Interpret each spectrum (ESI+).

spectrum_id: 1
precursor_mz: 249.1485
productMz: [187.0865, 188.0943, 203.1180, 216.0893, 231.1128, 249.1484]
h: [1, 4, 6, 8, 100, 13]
Ion formula C15H21O3+; adduct and structure open. This scan alone may not settle the call. Some main peaks are unassigned, so the spectrum may be mixed. RT = 3.1 min

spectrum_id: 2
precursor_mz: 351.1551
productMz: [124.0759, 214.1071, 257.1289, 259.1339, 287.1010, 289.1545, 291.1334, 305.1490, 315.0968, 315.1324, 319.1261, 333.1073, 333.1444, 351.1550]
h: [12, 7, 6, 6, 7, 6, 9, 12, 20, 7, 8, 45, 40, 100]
annotation: ["C7H10NO+", "C10H16NO4+", "C15H17N2O2+ loss of C2H6O4", "C16H19O3+ loss of CH4N2O3", null, "C16H21N2O3+ loss of CH2O3", "C15H19N2O4+ loss of C2H4O2", "C16H21N2O4+ loss of CH2O2", null, null, null, null, "C17H21N2O5+ loss of H2O", "precursor"]
Ion formula C17H23N2O6+; adduct and structure open. This ion alone may not settle the call. (p = 0.94). RT = 3.2 min

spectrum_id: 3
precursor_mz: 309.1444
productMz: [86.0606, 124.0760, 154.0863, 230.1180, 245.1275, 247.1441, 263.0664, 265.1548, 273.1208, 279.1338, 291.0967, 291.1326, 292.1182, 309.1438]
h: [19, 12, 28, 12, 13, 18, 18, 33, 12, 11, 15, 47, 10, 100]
annotation: ["C4H8NO+", "C7H10NO+", "C8H12NO2+", "C14H16NO2+ loss of CH5NO3", null, "C14H19N2O2+ loss of CH2O3", null, "C14H21N2O3+ loss of CO2", null, "C14H19N2O4+ loss of CH2O", null, null, "C15H18NO5+ loss of NH3", "precursor"]
C15H21N2O5+; most likely C15H20N2O5 as [M+H]+. No structure assigned. (p = 0.81). RT = 3.2 min

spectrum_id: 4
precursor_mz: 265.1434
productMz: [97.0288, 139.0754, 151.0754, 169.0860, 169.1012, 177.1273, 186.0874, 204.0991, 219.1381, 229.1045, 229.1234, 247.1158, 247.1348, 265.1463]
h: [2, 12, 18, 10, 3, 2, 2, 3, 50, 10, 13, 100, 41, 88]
Precursor loses 2 H2O to 229.1234, CH2O2 to 219.1381. Fragments with one fitting formula: 169.0860 C9H13O3+, 151.0754 C9H11O2+, 139.0754 C8H11O2+. Formula: undetermined. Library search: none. RT = 3.3 min

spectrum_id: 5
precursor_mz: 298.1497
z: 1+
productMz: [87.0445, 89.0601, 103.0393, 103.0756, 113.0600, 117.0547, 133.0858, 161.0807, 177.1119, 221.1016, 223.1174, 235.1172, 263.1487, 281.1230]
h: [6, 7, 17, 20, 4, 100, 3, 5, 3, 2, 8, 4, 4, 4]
annotation: ["C4H7O2+", "C4H9O2+", "C4H7O3+", "C5H11O2+", null, "C5H9O3+", null, "C7H13O4+", null, null, "C9H19O6+ loss of C2H5NO2", "C10H19O6+ loss of CH5NO2", null, null]
Tentatively COC(=O)COCCOCCOCCOCC(=O)O (C11H20O8, [M+NH4]+). Likely class: Carboxylic acids and derivatives. (p = 0.57). RT = 3.4 min.
Ranked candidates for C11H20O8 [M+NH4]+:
- COC(=O)COCCOCCOCCOCC(=O)O 57%
- not listed 43%

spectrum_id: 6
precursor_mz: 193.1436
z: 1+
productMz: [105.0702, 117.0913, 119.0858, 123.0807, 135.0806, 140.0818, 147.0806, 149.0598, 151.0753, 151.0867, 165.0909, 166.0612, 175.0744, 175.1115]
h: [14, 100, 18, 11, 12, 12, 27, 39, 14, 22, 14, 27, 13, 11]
C9H21O4+; most likely C9H20O4 as [M+H]+. No structure assigned. RT = 3.5 min

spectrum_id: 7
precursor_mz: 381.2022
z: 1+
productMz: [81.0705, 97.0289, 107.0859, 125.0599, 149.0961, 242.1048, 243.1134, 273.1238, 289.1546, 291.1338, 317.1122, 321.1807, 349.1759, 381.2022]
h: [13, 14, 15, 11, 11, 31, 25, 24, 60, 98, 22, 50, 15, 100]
Precursor loses CH4O to 349.1759, C2H4O2 to 321.1807. Fragments with one fitting formula: 125.0599 C7H9O2+, 107.0859 C8H11+, 97.0289 C5H5O2+. Formula candidates: C19H29N2O6+ (score 0.22, explains 66%). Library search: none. RT = 3.8 min

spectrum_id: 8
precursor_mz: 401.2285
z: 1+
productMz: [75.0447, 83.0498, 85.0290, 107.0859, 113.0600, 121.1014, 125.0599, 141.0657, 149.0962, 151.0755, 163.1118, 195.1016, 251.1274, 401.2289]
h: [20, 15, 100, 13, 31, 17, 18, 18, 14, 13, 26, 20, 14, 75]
Fragments with one fitting formula: 163.1118 C11H15O+, 151.0755 C9H11O2+, 141.0657 C6H9N2O2+, 125.0599 C7H9O2+, 113.0600 C6H9O2+, 107.0859 C8H11+. Formula: undetermined. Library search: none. RT = 3.9 min

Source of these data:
Study organism: Bacillariophyta
MS platform: Q Exactive
Preparation in this study: Culture extracts concentrated by PPL solid-phase extraction; analysed on a Q Exactive LC-MS.
Extract: PPL solid-phase extraction
Project: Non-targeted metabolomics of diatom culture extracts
Keywords: Diatom, Exometabolome, Environmental Metabolomics
